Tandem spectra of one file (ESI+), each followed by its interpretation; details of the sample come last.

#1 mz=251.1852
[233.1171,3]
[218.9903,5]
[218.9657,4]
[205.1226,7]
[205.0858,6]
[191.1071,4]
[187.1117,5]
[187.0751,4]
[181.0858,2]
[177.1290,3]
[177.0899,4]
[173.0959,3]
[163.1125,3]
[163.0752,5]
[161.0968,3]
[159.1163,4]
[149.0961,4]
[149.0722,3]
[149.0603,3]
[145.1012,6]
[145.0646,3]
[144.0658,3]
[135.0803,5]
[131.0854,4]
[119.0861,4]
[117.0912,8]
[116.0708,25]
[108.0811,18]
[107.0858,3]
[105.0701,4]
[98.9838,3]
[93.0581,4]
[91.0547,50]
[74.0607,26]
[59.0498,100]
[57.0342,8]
[M+H]+ of C12H26O5; a weak lead is Tetrapropylene glycol, CC(O)COC(C)COC(C)COC(C)CO or something close to it. Retention 219 s.
Assigned peaks: m/z 135.0803 C9H11O+; m/z 131.0854 C10H11+; m/z 119.0861 C9H11+; m/z 117.0912 C6H13O2+; m/z 105.0701 C8H9+; m/z 91.0547 C7H7+; m/z 59.0498 C3H7O+; m/z 57.0342 C3H5O+
Ranked candidates for C12H26O5 [M+H]+: Tetrapropylene glycol, CC(O)COC(C)COC(C)COC(C)CO: 39%; other: 61%

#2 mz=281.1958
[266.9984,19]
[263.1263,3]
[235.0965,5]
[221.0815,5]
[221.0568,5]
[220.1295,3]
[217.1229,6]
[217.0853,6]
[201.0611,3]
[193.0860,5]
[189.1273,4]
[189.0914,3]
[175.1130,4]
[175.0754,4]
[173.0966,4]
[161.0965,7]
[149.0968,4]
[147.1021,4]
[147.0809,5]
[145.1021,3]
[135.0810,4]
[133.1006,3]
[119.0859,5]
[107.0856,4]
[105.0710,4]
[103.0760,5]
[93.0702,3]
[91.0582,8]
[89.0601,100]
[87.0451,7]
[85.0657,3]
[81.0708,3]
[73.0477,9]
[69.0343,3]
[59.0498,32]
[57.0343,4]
C13H29O6+; most likely C13H28O6 as [M+H]+. No structure assigned. Retention 209 s.
Assigned peaks: m/z 147.0809 C10H11O+; m/z 119.0859 C9H11+; m/z 103.0760 C5H11O2+; m/z 89.0601 C4H9O2+; m/z 87.0451 C4H7O2+; m/z 59.0498 C3H7O+; m/z 57.0343 C3H5O+

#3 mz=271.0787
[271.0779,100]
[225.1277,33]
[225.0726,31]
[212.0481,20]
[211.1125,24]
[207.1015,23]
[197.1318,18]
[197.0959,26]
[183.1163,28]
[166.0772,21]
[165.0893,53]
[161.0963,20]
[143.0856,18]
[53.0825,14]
The ion is C10H16NaO7+. This ion alone may not settle the call. Retention 215 s.

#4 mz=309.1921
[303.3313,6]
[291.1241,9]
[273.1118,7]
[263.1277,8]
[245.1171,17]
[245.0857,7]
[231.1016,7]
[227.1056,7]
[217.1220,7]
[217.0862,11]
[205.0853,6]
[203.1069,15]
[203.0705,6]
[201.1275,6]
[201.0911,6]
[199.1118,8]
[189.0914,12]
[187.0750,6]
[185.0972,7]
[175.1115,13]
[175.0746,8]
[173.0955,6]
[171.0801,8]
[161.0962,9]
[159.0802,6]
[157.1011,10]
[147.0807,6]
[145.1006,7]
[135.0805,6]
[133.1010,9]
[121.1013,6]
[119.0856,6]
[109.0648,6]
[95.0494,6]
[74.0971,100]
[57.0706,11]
Small ions: 157.1011 C12H13+, 135.0805 C9H11O+, 133.1010 C10H13+, 121.1013 C9H13+, 119.0856 C9H11+, 109.0648 C7H9O+, 95.0494 C6H7O+. Formula: undetermined. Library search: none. Retention 194 s.

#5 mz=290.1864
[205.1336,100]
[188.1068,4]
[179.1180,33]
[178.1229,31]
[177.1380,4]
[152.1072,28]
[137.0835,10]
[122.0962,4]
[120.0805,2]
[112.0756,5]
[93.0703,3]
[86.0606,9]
Tentative composition C16H24N3O2+. Retention 198 s.
Assigned peaks: m/z 205.1336 C12H17N2O+ loss of C4H7NO; m/z 179.1180 C10H15N2O+; m/z 178.1229 C11H16NO+; m/z 152.1072 C9H14NO+; m/z 112.0756 C6H10NO+; m/z 86.0606 C4H8NO+

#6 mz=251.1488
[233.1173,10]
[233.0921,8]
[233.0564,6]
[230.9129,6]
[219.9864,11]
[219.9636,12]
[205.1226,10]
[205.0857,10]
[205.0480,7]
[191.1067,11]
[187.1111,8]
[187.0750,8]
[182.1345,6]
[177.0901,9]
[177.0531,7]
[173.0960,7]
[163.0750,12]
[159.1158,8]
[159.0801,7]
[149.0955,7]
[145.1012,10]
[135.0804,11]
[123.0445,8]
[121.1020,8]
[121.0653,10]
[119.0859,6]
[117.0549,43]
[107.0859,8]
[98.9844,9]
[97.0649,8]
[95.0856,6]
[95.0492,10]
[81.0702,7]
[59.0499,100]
C11H23O6+; most likely C11H22O6 as [M+H]+. No structure assigned. Retention 203 s.
Assigned peaks: m/z 163.0750 C10H11O2+ loss of CH12O4; m/z 149.0955 C10H13O+; m/z 135.0804 C9H11O+; m/z 123.0445 C7H7O2+; m/z 121.1020 C9H13+; m/z 121.0653 C8H9O+; m/z 119.0859 C9H11+; m/z 117.0549 C5H9O3+; m/z 107.0859 C8H11+; m/z 97.0649 C6H9O+; m/z 95.0856 C7H11+; m/z 95.0492 C6H7O+; m/z 81.0702 C6H9+; m/z 59.0499 C3H7O+

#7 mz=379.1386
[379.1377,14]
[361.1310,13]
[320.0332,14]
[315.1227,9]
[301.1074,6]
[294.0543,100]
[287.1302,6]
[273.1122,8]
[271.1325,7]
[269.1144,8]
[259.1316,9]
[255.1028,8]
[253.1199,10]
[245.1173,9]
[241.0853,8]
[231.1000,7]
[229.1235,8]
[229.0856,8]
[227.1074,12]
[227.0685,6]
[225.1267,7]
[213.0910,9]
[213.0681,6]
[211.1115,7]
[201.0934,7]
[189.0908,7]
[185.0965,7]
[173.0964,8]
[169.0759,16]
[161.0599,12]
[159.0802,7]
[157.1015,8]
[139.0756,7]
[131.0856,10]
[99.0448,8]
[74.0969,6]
Tentative composition C19H23O8+. Retention 207 s.

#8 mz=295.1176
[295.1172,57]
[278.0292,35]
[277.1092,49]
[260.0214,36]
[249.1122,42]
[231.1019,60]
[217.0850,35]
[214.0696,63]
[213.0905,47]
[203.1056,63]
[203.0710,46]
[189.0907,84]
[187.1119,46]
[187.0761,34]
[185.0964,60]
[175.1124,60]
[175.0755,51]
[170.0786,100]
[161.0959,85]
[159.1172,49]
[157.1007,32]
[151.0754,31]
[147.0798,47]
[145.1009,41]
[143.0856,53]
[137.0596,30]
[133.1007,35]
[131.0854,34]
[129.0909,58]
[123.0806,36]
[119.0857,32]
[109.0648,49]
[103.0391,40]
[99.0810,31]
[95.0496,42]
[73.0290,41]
C15H19O6+; most likely C15H18O6 as [M+H]+. No structure assigned. Retention 203 s.
Assigned peaks: m/z 295.1172 precursor; m/z 249.1122 C14H17O4+ loss of CH2O2; m/z 231.1019 C14H15O3+ loss of CH2O2 + H2O; m/z 213.0905 C14H13O2+ loss of CH6O4; m/z 203.0710 C12H11O3+ loss of C3H8O3; m/z 189.0907 C12H13O2+; m/z 187.1119 C13H15O+; m/z 187.0761 C12H11O2+; m/z 185.0964 C13H13O+; m/z 175.1124 C12H15O+; m/z 175.0755 C11H11O2+; m/z 161.0959 C11H13O+; m/z 159.1172 C12H15+; m/z 157.1007 C12H13+; m/z 151.0754 C9H11O2+; m/z 147.0798 C10H11O+; m/z 145.1009 C11H13+; m/z 143.0856 C11H11+; m/z 137.0596 C8H9O2+; m/z 133.1007 C10H13+; m/z 131.0854 C10H11+; m/z 129.0909 C7H13O2+; m/z 123.0806 C8H11O+; m/z 119.0857 C9H11+; m/z 109.0648 C7H9O+; m/z 103.0391 C4H7O3+; m/z 99.0810 C6H11O+; m/z 95.0496 C6H7O+; m/z 73.0290 C3H5O2+
Ranked candidates for C15H18O6 [M+H]+: Tutin, C=C(C)C1C2OC(=O)C1C1(O)C3OC3C3(CO3)C1(C)C2O: 29%; CC1C(=O)OC2CC3=CC(CC4OC4(C)C(O)C21)OC3=O: 10%; other: 61%

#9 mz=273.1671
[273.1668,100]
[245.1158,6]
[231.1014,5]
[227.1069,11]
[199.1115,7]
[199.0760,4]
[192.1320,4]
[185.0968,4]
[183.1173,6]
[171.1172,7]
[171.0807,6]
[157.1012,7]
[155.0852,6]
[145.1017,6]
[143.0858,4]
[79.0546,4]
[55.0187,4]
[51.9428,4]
The ion is C12H26NaO5+. This ion alone may not settle the call. Retention 219 s.

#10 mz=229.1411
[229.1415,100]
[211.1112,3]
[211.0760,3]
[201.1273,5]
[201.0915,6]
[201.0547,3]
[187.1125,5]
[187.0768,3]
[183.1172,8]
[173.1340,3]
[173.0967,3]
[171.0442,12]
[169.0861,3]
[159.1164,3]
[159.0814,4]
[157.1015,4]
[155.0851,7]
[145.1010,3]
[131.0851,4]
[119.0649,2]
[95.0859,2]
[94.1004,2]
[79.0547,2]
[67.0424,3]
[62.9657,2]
Tentative composition C10H22NaO4+. This ion alone may not settle the call. Retention 221 s.

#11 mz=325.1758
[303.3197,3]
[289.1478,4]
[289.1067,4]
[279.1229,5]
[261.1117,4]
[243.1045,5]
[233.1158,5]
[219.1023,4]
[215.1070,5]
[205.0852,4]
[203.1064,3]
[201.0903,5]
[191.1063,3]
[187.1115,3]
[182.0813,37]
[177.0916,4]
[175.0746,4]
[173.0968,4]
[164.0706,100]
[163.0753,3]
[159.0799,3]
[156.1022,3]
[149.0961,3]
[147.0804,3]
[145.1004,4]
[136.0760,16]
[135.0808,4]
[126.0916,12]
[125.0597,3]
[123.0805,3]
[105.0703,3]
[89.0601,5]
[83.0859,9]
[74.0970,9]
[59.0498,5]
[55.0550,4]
Tentative composition C16H25N2O5+. This spectrum alone may not be enough to confirm it. Retention 219 s.
Assigned peaks: m/z 279.1229 C15H19O5+ loss of CH6N2; m/z 261.1117 C15H17O4+ loss of CH8N2O; m/z 219.1023 C13H15O3+; m/z 215.1070 C14H15O2+; m/z 182.0813 C9H12NO3+; m/z 164.0706 C9H10NO2+; m/z 145.1004 C11H13+; m/z 136.0760 C8H10NO+; m/z 126.0916 C7H12NO+; m/z 89.0601 C4H9O2+; m/z 83.0859 C6H11+; m/z 74.0970 C4H12N+; m/z 59.0498 C3H7O+

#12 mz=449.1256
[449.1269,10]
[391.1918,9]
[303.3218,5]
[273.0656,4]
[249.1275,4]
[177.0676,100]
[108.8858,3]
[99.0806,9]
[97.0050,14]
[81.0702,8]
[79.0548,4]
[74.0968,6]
Tentatively CCC1(COP(C)(=O)OCC2(CC)COP(C)(=O)OC2)COP(C)(=O)OC1 (C15H31O9P3, [M+H]+). Likely class: Organic phosphonic acids and derivatives. Retention 220 s.
Assigned peaks: m/z 449.1269 precursor; m/z 273.0656 C8H19O6P2+; m/z 177.0676 C7H14O3P+; m/z 99.0806 C6H11O+; m/z 97.0050 CH6O3P+; m/z 81.0702 C6H9+
Ranked candidates for C15H31O9P3 [M+H]+: CCC1(COP(C)(=O)OCC2(CC)COP(C)(=O)OC2)COP(C)(=O)OC1: 66%; other: 34%

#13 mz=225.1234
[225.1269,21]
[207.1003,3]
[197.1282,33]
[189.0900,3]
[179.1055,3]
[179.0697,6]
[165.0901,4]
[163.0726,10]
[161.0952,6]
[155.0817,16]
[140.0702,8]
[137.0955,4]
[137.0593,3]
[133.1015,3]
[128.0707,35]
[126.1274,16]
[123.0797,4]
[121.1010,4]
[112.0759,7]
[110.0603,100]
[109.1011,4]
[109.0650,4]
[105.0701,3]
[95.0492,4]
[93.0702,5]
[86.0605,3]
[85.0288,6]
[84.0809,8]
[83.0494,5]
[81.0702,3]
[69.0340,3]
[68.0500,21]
C11H17N2O3+; most likely C11H16N2O3 as [M+H]+. No structure assigned. Retention 207 s.
Assigned peaks: m/z 197.1282 C10H17N2O2+ loss of CO; m/z 179.0697 C10H11O3+ loss of CH6N2; m/z 155.0817 C7H11N2O2+ loss of C4H6O; m/z 140.0702 C7H10NO2+ loss of C4H7NO; m/z 128.0707 C6H10NO2+ loss of C5H7NO; m/z 126.1274 C8H16N+ loss of C3HNO3; m/z 121.1010 C9H13+; m/z 112.0759 C6H10NO+; m/z 110.0603 C6H8NO+; m/z 109.1011 C8H13+; m/z 93.0702 C7H9+; m/z 85.0288 C4H5O2+; m/z 84.0809 C5H10N+; m/z 83.0494 C5H7O+; m/z 68.0500 C4H6N+

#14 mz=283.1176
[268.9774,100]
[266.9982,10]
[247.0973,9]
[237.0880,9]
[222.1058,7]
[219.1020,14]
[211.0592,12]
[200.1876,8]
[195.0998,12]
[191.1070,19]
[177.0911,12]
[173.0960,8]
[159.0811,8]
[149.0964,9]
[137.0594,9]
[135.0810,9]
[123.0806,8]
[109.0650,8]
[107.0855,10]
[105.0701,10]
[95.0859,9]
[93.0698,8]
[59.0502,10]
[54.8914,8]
Tentative composition C14H19O6+. Much of the strong signal is not assigned to this ion. Retention 206 s.

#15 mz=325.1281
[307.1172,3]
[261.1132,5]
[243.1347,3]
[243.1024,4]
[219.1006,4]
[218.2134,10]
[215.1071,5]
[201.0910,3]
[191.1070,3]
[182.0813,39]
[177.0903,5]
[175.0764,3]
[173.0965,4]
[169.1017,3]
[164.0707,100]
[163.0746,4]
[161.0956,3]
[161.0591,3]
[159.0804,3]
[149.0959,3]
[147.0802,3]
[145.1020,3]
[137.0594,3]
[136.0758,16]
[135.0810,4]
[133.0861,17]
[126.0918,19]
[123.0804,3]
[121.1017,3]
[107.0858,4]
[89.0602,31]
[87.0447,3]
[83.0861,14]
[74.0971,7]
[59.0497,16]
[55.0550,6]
Tentative composition C16H21O7+. Much of the strong signal is not assigned to this ion. Retention 223 s.

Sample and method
Source given for the study: environmental samples
Mass spectrometer: Q Exactive HF
Preparation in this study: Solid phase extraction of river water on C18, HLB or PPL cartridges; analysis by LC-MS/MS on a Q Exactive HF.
Extract: HLB solid phase extraction
Material: river water dissolved organic matter
Title: Optimization of Solid Phase Extraction for non-targeted LC-MS/MS analysis of river dissolved organic matter
